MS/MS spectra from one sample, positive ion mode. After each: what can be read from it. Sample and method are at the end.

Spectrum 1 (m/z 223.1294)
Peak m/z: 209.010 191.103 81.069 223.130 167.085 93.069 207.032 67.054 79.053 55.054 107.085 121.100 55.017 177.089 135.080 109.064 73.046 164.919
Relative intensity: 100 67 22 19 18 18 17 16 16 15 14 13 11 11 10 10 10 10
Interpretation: Ion formula probably C11H20NaO3+. This spectrum alone may not be enough to confirm it. Observed at 12.1 min.
Peaks:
  223.130: precursor
  191.103: C10H16NaO2+
  135.080: C9H11O+
  121.100: C9H13+
  109.064: C7H9O+
  107.085: C8H11+
  93.069: C7H9+
  81.069: C6H9+
  79.053: C6H7+
  67.054: C5H7+
  55.054: C4H7+
  55.017: C3H3O+

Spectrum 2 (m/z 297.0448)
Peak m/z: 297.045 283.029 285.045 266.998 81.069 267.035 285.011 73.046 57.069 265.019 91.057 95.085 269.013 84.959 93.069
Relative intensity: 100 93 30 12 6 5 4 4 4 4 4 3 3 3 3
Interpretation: Ranked ion formulas (unconfirmed): C10H17O6S2+, score 0.79; C10H9N4O7+, score 0.19. If right, neutral C10H16O6S2, [M+H]+. If C10H17O6S2+: fragments: 283.029 C9H15O6S2+, 267.035 C9H15O5S2+, 266.998 C8H11O6S2+, 91.057 C4H11S+, 81.069 C6H9+, 57.069 C4H9+. Observed at 12.1 min.

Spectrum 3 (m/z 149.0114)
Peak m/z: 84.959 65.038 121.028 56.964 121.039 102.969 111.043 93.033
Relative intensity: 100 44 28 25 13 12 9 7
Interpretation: Reads as calcium adduct ion (CaC3H9O4+). This scan alone may not settle the call. Observed at 12.1 min.

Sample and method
MS platform: Orbitrap Fusion Lumos
Method: C18 HSS T3, positive mode
Run type: blank
Title: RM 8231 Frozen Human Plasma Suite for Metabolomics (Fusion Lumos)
